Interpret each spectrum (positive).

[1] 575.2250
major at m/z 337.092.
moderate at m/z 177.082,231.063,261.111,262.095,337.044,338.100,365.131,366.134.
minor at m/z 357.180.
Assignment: Ion C31H36NaO9+, likely [M+Na]+ of C31H36O9; structure open. A better scan would help confirm this. Estimated probability 0.74. Retention 8.2 min.
Peak formulas, by exact mass: 357.180 C23H26NaO2+

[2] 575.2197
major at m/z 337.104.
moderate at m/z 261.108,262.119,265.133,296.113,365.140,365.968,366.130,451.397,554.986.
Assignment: Ion C31H36NaO9+, likely [M+Na]+ of C31H36O9; structure open. A better scan would help confirm this. Estimated probability 0.71. Retention 8.6 min.
Peak formulas, by exact mass: 261.108 C13H18NaO4+

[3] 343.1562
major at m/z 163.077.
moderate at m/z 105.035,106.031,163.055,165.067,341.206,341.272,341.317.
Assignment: Composition C20H23O5+; not identified further. A better scan would help confirm this. Some main peaks are unassigned, so the spectrum may be mixed. Retention 9.4 min.

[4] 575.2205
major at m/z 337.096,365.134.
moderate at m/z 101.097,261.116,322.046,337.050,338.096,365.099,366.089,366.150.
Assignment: Ion C31H36NaO9+, likely [M+Na]+ of C31H36O9; structure open. A better scan would help confirm this. Estimated probability 0.74. Retention 8.0 min.
Peak formulas, by exact mass: 101.097 C6H13O+; 337.050 C13H14NaO9+; 365.134 C20H22NaO5+

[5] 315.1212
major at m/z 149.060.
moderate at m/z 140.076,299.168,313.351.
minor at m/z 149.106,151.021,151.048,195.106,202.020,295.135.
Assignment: [M+H]+ of C18H18O5; best candidate, uncertain: Diethylene glycol dibenzoate, O=C(OCCOCCOC(=O)c1ccccc1)c1ccccc1. A better scan would help confirm this. Estimated probability 0.55. Retention 8.6 min.
Chance of each structure for C18H18O5 [M+H]+: Diethylene glycol dibenzoate, O=C(OCCOCCOC(=O)c1ccccc1)c1ccccc1 (0.55); not listed (0.45)
Peak formulas, by exact mass: 149.060 C9H9O2+

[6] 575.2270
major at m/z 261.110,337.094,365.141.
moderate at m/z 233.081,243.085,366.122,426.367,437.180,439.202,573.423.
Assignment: Ion C31H36NaO9+, likely [M+Na]+ of C31H36O9; structure open. A better scan would help confirm this. Estimated probability 0.73. Retention 8.2 min.
Peak formulas, by exact mass: 337.094 C16H17O8+; 365.141 C22H21O5+

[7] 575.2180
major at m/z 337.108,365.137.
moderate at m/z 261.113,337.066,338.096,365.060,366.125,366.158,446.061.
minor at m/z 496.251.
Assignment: Ion C31H36NaO9+, likely [M+Na]+ of C31H36O9; structure open. A better scan would help confirm this. Estimated probability 0.73. Retention 8.0 min.
Peak formulas, by exact mass: 337.066 C17H14NaO6+; 365.060 C18H14NaO7+

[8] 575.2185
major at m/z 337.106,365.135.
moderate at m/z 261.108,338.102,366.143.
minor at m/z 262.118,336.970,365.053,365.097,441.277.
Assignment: Ion C31H36NaO9+, likely [M+Na]+ of C31H36O9; structure open. A better scan would help confirm this. Estimated probability 0.73. Retention 8.1 min.
Peak formulas, by exact mass: 261.108 C13H18NaO4+; 365.097 C19H18NaO6+

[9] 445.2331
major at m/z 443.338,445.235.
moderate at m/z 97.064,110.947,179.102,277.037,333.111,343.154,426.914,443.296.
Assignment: Best ion formula, uncertain: C20H39NaO7P+. A better scan would help confirm this. Some main peaks are unassigned, so the spectrum may be mixed. Retention 9.1 min.

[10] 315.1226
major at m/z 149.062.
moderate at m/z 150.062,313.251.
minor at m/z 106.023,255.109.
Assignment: Composition C18H19O5+; not identified further. A better scan would help confirm this. Some main peaks are unassigned, so the spectrum may be mixed. Retention 8.7 min.

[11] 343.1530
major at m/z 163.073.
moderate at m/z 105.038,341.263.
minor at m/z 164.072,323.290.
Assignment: Best ion formula, uncertain: C20H23O5+. A better scan would help confirm this. Some main peaks are unassigned, so the spectrum may be mixed. Retention 9.4 min.

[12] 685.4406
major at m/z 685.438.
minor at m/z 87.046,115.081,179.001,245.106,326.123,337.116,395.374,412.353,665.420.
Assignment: Best ion formula, uncertain: C42H63NaO4P+. This ion alone may not settle the call. Retention 8.8 min.

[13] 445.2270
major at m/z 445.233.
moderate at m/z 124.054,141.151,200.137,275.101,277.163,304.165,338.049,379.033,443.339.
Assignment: Best ion formula, uncertain: C20H39NaO7P+. A better scan would help confirm this. Retention 9.0 min.

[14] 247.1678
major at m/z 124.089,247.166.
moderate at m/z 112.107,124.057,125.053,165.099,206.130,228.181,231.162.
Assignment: Best ion formula, uncertain: C12H19N6+. A better scan would help confirm this. Estimated probability 0.87. Retention 8.7 min.
Peak formulas, by exact mass: 124.089 C6H10N3+; 247.166 C12H19N6+ (precursor)

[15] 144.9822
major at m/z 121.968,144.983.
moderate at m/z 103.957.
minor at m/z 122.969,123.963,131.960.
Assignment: Best ion formula, uncertain: C5H2N2NaS+. A better scan would help confirm this. Some main peaks are unassigned, so the spectrum may be mixed. Retention 8.6 min.

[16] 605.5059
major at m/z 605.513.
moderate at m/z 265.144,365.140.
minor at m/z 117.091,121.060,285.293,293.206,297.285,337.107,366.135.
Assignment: Best ion formula, uncertain: C36H70NaO5+. This ion alone may not settle the call. Retention 9.4 min.

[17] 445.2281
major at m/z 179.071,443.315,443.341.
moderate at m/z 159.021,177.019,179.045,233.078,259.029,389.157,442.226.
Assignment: Best ion formula, uncertain: C20H39NaO7P+. A better scan would help confirm this. Retention 9.2 min.

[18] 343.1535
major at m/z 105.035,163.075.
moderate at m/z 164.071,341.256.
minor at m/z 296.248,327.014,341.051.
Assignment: [M+H]+ of C20H22O5; best candidate, uncertain: Di(propylene glycol) dibenzoate, CC(COCC(C)OC(=O)c1ccccc1)OC(=O)c1ccccc1. Estimated probability 0.58. Retention 8.2 min.
Chance of each structure for C20H22O5 [M+H]+: Di(propylene glycol) dibenzoate, CC(COCC(C)OC(=O)c1ccccc1)OC(=O)c1ccccc1 (0.58); 2-(2-benzoyloxypropoxy)propyl benzoate, CC(COC(=O)c1ccccc1)OCC(C)OC(=O)c1ccccc1 (0.11); 3-(3-benzoyloxypropoxy)propyl benzoate, O=C(OCCCOCCCOC(=O)c1ccccc1)c1ccccc1 (0.10); 2-(1-benzoyloxypropan-2-yloxy)propyl benzoate, CC(COC(=O)c1ccccc1)OC(C)COC(=O)c1ccccc1 (0.09); not listed (0.12)
Peak formulas, by exact mass: 105.035 C7H5O+; 163.075 C10H11O2+

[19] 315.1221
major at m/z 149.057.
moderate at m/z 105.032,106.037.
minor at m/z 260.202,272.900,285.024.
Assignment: Composition C18H19O5+; not identified further. A better scan would help confirm this. Some main peaks are unassigned, so the spectrum may be mixed. Retention 8.1 min.

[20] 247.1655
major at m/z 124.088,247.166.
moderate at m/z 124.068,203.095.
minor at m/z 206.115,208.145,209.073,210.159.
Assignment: Composition C12H19N6+; not identified further. A better scan would help confirm this. Estimated probability 0.96. Retention 8.2 min.
Peak formulas, by exact mass: 124.088 C6H10N3+; 247.166 C12H19N6+ (precursor)

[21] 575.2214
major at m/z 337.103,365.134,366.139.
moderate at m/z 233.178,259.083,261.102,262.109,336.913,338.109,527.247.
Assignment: Ion C31H36NaO9+, likely [M+Na]+ of C31H36O9; structure open. A better scan would help confirm this. Estimated probability 0.74. Retention 8.0 min.
Peak formulas, by exact mass: 259.083 C11H15O7+; 337.103 C18H18NaO5+; 365.134 C20H22NaO5+

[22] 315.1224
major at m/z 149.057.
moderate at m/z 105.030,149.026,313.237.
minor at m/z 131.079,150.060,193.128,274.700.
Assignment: Best ion formula, uncertain: C18H19O5+. A better scan would help confirm this. Some main peaks are unassigned, so the spectrum may be mixed. Retention 8.2 min.

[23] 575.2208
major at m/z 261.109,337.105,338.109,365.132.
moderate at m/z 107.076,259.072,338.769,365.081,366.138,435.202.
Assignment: Ion C31H36NaO9+, likely [M+Na]+ of C31H36O9; structure open. Estimated probability 0.75. Retention 8.0 min.
Peak formulas, by exact mass: 259.072 C16H12NaO2+; 261.109 C13H18NaO4+; 365.081 C15H18NaO9+; 365.132 C20H22NaO5+

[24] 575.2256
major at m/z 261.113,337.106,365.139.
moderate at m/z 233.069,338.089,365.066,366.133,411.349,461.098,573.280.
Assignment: Ion C31H36NaO9+, likely [M+Na]+ of C31H36O9; structure open. A better scan would help confirm this. Estimated probability 0.74. Retention 8.0 min.

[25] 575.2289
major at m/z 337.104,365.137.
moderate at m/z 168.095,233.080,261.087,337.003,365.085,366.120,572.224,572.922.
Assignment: Best ion formula, uncertain: C31H36NaO9+. A better scan would help confirm this. Estimated probability 0.65. Retention 8.2 min.
Peak formulas, by exact mass: 261.087 C16H14NaO2+

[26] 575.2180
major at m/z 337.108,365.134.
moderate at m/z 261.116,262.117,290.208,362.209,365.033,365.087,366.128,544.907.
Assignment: Best ion formula, uncertain: C31H36NaO9+. A better scan would help confirm this. Estimated probability 0.70. Retention 8.3 min.
Peak formulas, by exact mass: 365.134 C20H22NaO5+

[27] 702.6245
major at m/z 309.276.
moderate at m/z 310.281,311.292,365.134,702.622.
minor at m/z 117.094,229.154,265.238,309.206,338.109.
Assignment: Best ion formula, uncertain: C41H84NO7+. Estimated probability 0.55. Retention 9.5 min.
Peak formulas, by exact mass: 309.206 C18H29O4+; 309.276 C20H37O2+; 311.292 C20H39O2+; 702.622 C41H84NO7+ (precursor)

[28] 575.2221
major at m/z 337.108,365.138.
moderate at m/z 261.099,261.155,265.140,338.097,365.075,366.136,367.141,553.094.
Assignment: Ion C31H36NaO9+, likely [M+Na]+ of C31H36O9; structure open. A better scan would help confirm this. Estimated probability 0.74. Retention 8.2 min.
Peak formulas, by exact mass: 261.099 C11H17O7+; 265.140 C13H22NaO4+

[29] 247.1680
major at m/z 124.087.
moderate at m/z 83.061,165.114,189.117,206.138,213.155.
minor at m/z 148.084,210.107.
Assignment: Best ion formula, uncertain: C12H19N6+. Estimated probability 0.70. Retention 8.7 min.
Peak formulas, by exact mass: 83.061 C4H7N2+; 124.087 C6H10N3+; 165.114 C8H13N4+; 206.138 C10H16N5+

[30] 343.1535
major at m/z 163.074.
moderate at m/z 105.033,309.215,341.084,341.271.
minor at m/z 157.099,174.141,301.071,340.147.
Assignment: [M+H]+ of C20H22O5, probably Di(propylene glycol) dibenzoate, CC(COCC(C)OC(=O)c1ccccc1)OC(=O)c1ccccc1. Estimated probability 0.82. Retention 8.8 min.
Chance of each structure for C20H22O5 [M+H]+: Di(propylene glycol) dibenzoate, CC(COCC(C)OC(=O)c1ccccc1)OC(=O)c1ccccc1 (0.82); not listed (0.18)
Peak formulas, by exact mass: 105.033 C7H5O+ benzoyl; 163.074 C10H11O2+ (piece *CC(C)OC(=O)c1ccccc1)

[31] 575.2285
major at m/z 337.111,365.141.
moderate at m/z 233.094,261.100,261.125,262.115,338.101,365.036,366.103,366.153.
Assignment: Best ion formula, uncertain: C31H36NaO9+. A better scan would help confirm this. Estimated probability 0.73. Retention 8.4 min.
Peak formulas, by exact mass: 337.111 C20H17O5+; 365.141 C22H21O5+

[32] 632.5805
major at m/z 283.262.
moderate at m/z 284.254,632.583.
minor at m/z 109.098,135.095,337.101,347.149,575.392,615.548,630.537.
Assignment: Ion C37H78NO6+, likely [M+NH4]+ of C37H74O6; structure open. A better scan would help confirm this. Estimated probability 0.73. Retention 9.6 min.
Chance of each structure for C37H74O6 [M+NH4]+: CCCCCCCCCCCCCCCC(=O)OCCOCCOCCOCCOCCCCCCCCCCCCC (0.25); CCCCCCCCCCCCCCCCCCCCCCCCCCCCC(=O)OCCOCCOCCOCCO (in silico) (0.05); not listed (0.70)
Peak formulas, by exact mass: 283.262 C18H35O2+; 632.583 C37H78NO6+ (precursor)

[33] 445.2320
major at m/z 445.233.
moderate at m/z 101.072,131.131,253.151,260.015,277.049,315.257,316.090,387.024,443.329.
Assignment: Best ion formula, uncertain: C20H39NaO7P+. A better scan would help confirm this. Some main peaks are unassigned, so the spectrum may be mixed. Retention 9.4 min.

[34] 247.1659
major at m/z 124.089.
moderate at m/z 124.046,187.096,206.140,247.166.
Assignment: Composition C12H19N6+; not identified further. A better scan would help confirm this. Some main peaks are unassigned, so the spectrum may be mixed. Retention 8.2 min.

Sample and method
Instrument: maXis
This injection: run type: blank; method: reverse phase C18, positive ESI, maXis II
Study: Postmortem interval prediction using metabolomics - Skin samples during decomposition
